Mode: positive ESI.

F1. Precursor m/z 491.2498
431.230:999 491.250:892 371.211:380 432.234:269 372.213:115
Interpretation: Tentative composition C24H35N4O7+. This spectrum alone may not be enough to confirm it. Retention 450 s.

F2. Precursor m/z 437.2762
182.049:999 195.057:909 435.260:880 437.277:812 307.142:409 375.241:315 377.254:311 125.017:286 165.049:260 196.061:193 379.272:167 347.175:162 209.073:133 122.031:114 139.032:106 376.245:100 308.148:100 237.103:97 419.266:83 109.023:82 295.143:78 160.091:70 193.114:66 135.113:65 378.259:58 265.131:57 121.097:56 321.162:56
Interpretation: Losses from the precursor: C2H4O2 to 377.254. Formula: undetermined. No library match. Retention 458 s.

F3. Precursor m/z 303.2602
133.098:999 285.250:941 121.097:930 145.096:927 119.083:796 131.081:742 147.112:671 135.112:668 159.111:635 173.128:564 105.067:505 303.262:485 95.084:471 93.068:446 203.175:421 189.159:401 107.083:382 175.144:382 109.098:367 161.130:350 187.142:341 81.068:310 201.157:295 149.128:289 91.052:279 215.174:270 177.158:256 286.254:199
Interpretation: Formula: undetermined. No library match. Retention 458 s.

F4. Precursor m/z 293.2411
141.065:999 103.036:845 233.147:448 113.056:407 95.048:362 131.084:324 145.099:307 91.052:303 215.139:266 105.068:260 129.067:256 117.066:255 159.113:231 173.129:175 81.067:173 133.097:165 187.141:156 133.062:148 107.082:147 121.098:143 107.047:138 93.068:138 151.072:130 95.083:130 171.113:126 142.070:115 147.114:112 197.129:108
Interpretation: Formula: undetermined. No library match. Retention 426 s.

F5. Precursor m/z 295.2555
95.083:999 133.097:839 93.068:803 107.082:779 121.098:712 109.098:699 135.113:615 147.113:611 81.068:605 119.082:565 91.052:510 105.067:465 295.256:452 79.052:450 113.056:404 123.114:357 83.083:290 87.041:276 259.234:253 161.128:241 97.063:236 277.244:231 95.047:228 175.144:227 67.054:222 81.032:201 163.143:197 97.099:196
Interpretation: Losses from the precursor: H2O to 277.244, 2 H2O to 259.234. Low-mass fragments fit 67.054 C5H7+. Formula: undetermined. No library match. Retention 441 s.

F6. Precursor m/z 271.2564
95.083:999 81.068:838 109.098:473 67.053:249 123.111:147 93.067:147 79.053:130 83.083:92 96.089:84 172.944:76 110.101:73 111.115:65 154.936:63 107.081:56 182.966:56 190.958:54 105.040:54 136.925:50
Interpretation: Low-mass fragments fit 67.053 C5H7+. Formula: undetermined. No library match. Retention 448 s.

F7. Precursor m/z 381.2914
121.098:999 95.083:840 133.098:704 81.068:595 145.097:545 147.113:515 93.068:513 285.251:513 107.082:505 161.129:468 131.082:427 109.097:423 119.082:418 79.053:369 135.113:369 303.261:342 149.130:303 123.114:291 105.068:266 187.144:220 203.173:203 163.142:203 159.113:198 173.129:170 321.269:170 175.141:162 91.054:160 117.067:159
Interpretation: Losses from the precursor: C2H4O2 to 321.269. Low-mass fragments fit 163.142 C7H19N2O2+, 91.054 C7H7+, 79.053 C6H7+. Often a marker: 91.054 (benzyl or tropylium); isomers are possible. Formula: undetermined. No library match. Retention 423 s.

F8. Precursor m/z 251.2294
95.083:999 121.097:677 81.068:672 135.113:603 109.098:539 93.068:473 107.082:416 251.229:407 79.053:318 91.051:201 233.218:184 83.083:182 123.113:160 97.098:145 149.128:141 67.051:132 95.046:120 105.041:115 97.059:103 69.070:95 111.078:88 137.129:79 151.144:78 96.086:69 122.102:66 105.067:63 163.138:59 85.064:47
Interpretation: Losses from the precursor: H2O to 233.218. Formula: undetermined. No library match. Retention 462 s.

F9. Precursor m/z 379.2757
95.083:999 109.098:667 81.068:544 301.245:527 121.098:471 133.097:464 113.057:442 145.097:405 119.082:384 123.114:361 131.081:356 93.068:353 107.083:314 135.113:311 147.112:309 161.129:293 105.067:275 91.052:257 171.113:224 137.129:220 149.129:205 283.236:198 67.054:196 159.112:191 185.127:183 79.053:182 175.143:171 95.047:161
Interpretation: Low-mass fragments fit 67.054 C5H7+. Formula: undetermined. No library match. Retention 432 s.

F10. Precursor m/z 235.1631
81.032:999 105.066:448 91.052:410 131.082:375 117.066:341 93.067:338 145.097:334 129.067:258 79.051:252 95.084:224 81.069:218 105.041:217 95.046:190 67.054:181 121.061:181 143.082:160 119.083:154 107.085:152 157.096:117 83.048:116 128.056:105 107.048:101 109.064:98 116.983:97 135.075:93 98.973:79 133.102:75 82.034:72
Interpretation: Formula: undetermined. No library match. Retention 439 s.

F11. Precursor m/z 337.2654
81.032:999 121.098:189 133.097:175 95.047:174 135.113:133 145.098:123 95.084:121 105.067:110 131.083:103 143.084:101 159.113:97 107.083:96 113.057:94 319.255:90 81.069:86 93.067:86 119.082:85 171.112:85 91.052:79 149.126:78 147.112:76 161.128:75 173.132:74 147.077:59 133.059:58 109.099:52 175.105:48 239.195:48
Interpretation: Low-mass fragments fit 173.132 C13H17+, 81.069 C6H9+. Formula: undetermined. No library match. Retention 436 s.

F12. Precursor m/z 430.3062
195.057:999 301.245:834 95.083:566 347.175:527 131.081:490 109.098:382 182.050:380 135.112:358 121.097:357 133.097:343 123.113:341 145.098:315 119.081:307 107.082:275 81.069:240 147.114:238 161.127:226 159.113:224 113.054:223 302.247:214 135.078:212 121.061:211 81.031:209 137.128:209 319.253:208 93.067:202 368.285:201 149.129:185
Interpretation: Low-mass fragments fit 135.112 C5H15N2O2+, 131.081 C5H11N2O2+, 81.069 C6H9+. Formula: undetermined. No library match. Retention 436 s.

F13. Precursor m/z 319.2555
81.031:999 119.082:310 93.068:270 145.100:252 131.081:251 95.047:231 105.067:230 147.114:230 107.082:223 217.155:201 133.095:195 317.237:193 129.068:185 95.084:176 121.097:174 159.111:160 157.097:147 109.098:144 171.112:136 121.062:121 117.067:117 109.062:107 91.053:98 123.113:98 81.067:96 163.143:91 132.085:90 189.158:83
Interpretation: Formula: undetermined. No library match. Retention 436 s.

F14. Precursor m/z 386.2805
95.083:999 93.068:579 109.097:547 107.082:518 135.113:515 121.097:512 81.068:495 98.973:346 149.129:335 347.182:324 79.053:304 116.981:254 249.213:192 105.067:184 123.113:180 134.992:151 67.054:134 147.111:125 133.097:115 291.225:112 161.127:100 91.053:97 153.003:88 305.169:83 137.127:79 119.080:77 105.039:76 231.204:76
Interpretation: Tentative composition C23H36N3O2+. Retention 455 s.

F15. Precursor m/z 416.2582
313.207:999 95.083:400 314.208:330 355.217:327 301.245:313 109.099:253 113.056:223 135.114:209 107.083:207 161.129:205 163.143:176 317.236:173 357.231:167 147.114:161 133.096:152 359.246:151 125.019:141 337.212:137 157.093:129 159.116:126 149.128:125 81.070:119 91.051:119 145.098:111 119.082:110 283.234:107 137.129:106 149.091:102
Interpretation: Low-mass fragments fit 163.143 C7H19N2O2+, 159.116 C12H15+, 149.091 C5H13N2O3+, 133.096 C5H13N2O2+, 81.070 C6H9+. Formula: undetermined. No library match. Retention 435 s.

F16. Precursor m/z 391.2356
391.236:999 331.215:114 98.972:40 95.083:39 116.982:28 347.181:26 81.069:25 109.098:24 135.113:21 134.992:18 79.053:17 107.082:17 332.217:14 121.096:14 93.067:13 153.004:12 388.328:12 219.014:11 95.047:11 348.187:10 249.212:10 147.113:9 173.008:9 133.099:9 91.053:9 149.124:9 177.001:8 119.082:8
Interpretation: Low-mass fragments fit 173.008 C6H5O6+, 121.096 C4H13N2O2+, 91.053 C7H7+, 81.069 C6H9+. Formula: undetermined. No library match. Retention 455 s.

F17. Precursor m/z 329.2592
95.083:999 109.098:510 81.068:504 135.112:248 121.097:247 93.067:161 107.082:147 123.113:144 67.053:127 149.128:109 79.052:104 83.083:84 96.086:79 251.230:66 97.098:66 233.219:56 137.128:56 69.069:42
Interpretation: Low-mass fragments fit 67.053 C5H7+. Formula: undetermined. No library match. Retention 463 s.

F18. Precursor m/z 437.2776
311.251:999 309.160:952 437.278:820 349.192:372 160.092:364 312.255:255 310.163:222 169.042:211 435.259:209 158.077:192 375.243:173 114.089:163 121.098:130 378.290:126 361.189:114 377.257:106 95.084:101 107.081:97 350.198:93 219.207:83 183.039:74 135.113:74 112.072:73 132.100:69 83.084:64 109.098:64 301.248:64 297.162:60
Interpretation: Low-mass fragments fit 95.084 C7H11+, 83.084 C6H11+. Formula: undetermined. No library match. Retention 431 s.

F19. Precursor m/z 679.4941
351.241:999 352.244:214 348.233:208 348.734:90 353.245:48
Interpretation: Formula candidates: C35H71N2O8S+ 0.10. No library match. Retention 461 s.

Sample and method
Source given for the study: food metagenome
MS platform: maXis
Preparation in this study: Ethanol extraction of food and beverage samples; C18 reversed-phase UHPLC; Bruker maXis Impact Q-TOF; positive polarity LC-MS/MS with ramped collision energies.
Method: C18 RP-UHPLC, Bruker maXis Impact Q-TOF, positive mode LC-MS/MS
Material: food and beverage
Extract: ethanol
Title: Global Foodomics dataset 3500
Tags: food
Repository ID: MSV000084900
